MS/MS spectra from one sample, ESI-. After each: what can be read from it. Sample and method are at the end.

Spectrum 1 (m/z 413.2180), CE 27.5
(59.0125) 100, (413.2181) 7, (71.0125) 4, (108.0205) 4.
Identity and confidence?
Tentative composition C21H33O8-. This spectrum alone may not be enough to confirm it.

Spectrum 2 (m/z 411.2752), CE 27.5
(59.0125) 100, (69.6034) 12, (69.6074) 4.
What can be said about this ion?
Ion C23H39O6-, likely [M-H]- of C23H40O6; structure open.

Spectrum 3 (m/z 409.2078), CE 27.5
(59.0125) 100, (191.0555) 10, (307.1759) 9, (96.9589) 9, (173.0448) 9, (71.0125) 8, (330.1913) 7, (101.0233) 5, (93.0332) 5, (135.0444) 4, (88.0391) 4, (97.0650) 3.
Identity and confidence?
Tentative composition C18H33O10-. This spectrum alone may not be enough to confirm it.

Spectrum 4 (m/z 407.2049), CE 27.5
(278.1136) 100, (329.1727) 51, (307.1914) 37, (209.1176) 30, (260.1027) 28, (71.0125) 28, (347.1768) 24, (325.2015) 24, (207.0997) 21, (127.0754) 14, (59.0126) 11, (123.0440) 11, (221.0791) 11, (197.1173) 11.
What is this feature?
Unassigned.

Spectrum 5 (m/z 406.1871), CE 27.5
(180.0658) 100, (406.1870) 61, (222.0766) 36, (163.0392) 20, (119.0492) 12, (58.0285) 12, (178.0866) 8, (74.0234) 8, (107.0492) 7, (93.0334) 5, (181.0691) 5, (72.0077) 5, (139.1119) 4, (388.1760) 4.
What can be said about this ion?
Ion C21H28NO7-, likely [M-H]- of C21H29NO7; structure open.

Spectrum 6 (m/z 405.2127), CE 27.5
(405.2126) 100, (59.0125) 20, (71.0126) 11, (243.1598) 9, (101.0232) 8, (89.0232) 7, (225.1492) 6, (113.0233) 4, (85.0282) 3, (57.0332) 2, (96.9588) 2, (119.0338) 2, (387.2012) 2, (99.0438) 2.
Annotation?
Losses from the precursor: C6H10O5 to 243.1598, C6H12O6 to 225.1492.

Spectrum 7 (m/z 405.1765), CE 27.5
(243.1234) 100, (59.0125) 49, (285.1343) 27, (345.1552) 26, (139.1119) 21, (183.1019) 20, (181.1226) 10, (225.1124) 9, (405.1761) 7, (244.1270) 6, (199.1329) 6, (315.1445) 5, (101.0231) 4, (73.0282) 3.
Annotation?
Losses from the precursor: C2H4O2 to 345.1552, C6H10O5 to 243.1234.

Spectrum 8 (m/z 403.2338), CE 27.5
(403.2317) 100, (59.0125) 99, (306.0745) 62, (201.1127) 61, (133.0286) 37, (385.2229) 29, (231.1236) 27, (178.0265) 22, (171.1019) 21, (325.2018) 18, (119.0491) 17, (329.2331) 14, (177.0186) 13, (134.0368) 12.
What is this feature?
Tentative composition C20H35O8-.
Assigned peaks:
403.2317 = C20H35O8- precursor
385.2229 = C20H33O7- (loss of H2O)
329.2331 = C18H33O5- (loss of C2H2O3)
325.2018 = C18H29O5- (loss of C2H6O3)
231.1236 = C11H19O5-
201.1127 = C10H17O4-
178.0265 = C9H6O4-•
177.0186 = C9H5O4-
171.1019 = C9H15O3-
134.0368 = C8H6O2-•

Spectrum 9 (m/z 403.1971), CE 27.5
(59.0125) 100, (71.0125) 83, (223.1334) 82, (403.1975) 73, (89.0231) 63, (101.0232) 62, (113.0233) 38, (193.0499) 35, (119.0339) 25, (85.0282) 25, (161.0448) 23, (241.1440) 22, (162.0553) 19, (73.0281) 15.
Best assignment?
Losses from the precursor: C6H10O5 to 241.1440, C6H12O6 to 223.1334.

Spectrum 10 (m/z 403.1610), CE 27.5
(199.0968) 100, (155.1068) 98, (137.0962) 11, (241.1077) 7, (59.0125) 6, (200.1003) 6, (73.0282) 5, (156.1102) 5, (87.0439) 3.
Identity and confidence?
Ion C18H27O10-, likely [M-H]- of C18H28O10; structure open.

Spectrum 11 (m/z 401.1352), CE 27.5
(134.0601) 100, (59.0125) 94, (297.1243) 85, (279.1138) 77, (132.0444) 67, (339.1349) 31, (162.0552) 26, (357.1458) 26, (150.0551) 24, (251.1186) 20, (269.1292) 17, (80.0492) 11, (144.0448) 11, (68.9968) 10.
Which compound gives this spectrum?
Tentative composition C20H21N2O7-.

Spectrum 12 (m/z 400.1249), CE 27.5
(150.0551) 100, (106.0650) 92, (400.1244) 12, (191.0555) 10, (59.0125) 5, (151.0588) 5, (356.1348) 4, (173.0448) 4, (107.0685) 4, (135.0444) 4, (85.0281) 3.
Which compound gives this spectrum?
Tentative composition C17H22NO10-.

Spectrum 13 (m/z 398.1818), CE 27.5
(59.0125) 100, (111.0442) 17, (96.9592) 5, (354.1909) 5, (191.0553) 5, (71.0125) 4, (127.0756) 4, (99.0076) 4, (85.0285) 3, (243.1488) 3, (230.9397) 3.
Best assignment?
Ion C19H28NO8-, likely [M-H]- of C19H29NO8; structure open.

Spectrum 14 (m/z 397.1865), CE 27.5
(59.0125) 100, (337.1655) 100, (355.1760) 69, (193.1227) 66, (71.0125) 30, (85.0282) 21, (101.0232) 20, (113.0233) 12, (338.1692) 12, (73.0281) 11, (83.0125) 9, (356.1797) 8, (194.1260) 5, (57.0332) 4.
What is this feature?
The ion is C20H29O8-.
Assigned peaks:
355.1760 = C18H27O7- (loss of C2H2O)
337.1655 = C18H25O6- (loss of C2H4O2)
193.1227 = C12H17O2-

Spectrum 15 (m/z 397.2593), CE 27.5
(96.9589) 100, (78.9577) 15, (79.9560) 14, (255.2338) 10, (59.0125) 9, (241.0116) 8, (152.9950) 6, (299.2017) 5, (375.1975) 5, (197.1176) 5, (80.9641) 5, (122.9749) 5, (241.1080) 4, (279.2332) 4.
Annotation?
Tentative composition C22H37O6-. Some main peaks are unassigned, so the spectrum may be mixed.

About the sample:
Source given for the study: Vachellia farnesiana
Mass spectrometer: Q Exactive
Data set: Reference metabolome of Vachellia farnesiana, several tissues, redundant spectra removed
